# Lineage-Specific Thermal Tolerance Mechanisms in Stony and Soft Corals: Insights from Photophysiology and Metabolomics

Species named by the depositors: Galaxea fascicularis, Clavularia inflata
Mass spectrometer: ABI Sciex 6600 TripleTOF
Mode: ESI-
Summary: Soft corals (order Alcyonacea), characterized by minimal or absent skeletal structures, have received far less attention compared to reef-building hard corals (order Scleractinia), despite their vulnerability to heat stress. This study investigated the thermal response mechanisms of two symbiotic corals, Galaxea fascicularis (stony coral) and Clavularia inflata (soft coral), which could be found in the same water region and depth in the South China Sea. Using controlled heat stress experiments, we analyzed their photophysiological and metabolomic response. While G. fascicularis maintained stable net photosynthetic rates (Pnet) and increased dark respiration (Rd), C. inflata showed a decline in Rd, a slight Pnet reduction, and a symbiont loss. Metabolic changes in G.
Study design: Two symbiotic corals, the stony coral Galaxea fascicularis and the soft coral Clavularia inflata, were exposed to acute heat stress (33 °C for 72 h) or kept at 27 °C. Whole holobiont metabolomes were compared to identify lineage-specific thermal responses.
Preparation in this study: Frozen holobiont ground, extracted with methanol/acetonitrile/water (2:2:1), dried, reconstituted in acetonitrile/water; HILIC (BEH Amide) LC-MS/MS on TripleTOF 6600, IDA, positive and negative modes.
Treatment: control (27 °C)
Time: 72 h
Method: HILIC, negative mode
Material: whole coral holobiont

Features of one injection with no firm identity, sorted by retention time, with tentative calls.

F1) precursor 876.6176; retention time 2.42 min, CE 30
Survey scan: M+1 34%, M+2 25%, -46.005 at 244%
dominant, over 33%: m/z 846.6270; 814.5835; 802.5655; 774.5343; 772.5166
intermediate, 8 to 33%: m/z 876.6257; 846.6542; 844.5751; 816.6038; 816.5850 [C48H83NO7P- (C2H4O2 lost)]; 814.6125; 774.5042 [C44H73NO8P- (C6H14O lost)]; 772.5396; 448.3204
Tentative composition C50H87NO9P-. This scan alone may not settle the call. Confidence 0.72.

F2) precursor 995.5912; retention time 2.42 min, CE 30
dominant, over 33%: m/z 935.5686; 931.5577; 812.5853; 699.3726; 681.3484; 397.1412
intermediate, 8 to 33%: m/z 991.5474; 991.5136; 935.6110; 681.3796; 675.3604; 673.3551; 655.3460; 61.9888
Tentative composition C53H88O15P-. This ion alone may not settle the call.

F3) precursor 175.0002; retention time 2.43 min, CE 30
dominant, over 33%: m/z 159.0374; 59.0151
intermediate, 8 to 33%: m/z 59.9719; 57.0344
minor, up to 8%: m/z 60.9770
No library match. Formula: undetermined.

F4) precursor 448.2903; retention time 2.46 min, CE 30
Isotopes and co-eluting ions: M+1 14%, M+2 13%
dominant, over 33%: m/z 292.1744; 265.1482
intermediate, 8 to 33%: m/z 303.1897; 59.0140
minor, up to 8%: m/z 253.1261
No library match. Formula candidates: C26H42NO3S- (score 0.17, explains 100%). Fragments with one fitting formula: 59.0140 C2H3O2-.

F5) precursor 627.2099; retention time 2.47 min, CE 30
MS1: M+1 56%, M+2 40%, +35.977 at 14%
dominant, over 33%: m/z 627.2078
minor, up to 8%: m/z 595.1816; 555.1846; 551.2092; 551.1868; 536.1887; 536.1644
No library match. Formula candidates: C32H35O13- (score 0.13, explains 100%). Neutral losses: CH4O to 595.1816.

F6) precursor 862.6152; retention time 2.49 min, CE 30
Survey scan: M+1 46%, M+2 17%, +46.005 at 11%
dominant, over 33%: m/z 862.6193 [precursor]
minor, up to 8%: m/z 830.6233; 830.5795; 830.5532; 812.6070 [C42H87NO11P- (C4H2 lost)]; 812.5820; 812.5641; 774.5634 [C42H81NO9P- (C4H8O2 lost)]; 774.5259 [C41H77NO10P- (C5H12O lost)]; 466.3201; 448.3077 [C26H42NO5-]; 405.2749
Tentative composition C46H89NO11P-. This ion alone may not settle the call. Confidence 0.50.

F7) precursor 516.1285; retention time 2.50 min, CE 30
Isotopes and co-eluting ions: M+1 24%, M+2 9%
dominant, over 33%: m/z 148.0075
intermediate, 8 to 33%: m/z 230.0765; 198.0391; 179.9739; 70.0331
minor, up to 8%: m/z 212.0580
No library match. Formula candidates: C20H26N3O11S- (score 0.21, explains 88%).

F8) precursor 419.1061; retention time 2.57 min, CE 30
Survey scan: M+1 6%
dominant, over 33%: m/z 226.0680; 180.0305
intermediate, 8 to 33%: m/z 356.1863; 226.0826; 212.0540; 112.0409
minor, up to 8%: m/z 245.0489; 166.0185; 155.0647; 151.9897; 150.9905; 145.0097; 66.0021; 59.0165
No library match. Formula candidates: C23H19N2O4S- (score 0.13, explains 87%). Fragments with one fitting formula: 112.0409 C5H6NO2-.
